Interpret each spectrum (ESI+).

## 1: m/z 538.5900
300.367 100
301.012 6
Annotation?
Composition C36H76NO+; not identified further. A better scan would help confirm this. Much of the strong signal is not assigned to this ion. tR 72.4 min.

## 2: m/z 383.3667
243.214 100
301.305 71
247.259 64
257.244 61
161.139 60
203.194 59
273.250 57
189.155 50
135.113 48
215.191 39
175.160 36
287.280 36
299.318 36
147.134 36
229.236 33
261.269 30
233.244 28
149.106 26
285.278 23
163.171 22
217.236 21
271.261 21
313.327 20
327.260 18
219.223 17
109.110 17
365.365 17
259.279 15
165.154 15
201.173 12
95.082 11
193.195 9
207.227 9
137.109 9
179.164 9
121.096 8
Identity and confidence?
Composition C28H47+; not identified further. A better scan would help confirm this. Much of the strong signal is not assigned to this ion. tR 72.4 min.

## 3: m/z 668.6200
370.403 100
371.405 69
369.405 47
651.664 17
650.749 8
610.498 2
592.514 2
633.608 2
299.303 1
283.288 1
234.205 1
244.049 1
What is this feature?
Best ion formula, uncertain: C41H82NO5+. A better scan would help confirm this. tR 72.5 min.

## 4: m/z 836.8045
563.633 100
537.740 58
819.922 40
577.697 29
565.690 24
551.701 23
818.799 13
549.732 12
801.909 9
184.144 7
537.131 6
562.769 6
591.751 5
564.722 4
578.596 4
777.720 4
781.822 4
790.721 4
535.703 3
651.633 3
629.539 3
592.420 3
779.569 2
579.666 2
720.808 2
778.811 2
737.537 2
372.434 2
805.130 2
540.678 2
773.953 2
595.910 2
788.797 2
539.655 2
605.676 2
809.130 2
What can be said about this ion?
Best ion formula, uncertain: C53H106NO5+. tR 72.5 min.

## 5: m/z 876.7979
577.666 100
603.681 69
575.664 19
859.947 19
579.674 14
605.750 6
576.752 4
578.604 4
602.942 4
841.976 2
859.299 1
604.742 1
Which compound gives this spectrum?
Ion C55H106NO6+, likely [M+NH4]+ of C55H102O6; structure open. Class: Glycerolipids. A better scan would help confirm this. tR 72.5 min.

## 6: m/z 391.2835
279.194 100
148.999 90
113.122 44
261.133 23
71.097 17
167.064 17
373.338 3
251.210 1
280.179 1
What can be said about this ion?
Ion C24H39O4+, likely [M+H]+ of C24H38O4; structure open. Much of the strong signal is not assigned to this ion. tR 72.6 min.

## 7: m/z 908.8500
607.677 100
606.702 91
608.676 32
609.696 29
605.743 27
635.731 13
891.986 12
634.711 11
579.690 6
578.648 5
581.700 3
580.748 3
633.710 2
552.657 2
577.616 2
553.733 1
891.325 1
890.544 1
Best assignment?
Best ion formula, uncertain: C57H112NO6+. The selected precursor is its M+2 isotope peak. tR 72.6 min.

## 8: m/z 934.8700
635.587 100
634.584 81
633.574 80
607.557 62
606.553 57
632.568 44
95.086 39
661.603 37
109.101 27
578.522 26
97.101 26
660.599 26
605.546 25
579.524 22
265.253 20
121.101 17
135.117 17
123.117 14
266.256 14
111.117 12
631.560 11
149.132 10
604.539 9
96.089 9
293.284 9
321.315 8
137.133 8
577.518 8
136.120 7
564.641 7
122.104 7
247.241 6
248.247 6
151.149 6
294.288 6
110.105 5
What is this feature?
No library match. No confident formula. Fragments with one fitting formula: 137.133 C10H17+, 135.117 C10H15+, 123.117 C9H15+, 121.101 C9H13+, 111.117 C8H15+, 109.101 C8H13+, 97.101 C7H13+, 95.086 C7H11+. tR 72.6 min.

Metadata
Organism or sample type: Mus musculus; MERS coronavirus
MS platform: LTQ Orbitrap Velos
This injection: time: day 2; strain: C57BL/6J-hDPP4; method: lipidomics LC-MS/MS positive mode, LTQ Orbitrap Velos, HSS T3; material: lung; treatment: icMERS-CoV MA1 infection, 5x10^4 pfu; dose: 5x10^4 pfu
Data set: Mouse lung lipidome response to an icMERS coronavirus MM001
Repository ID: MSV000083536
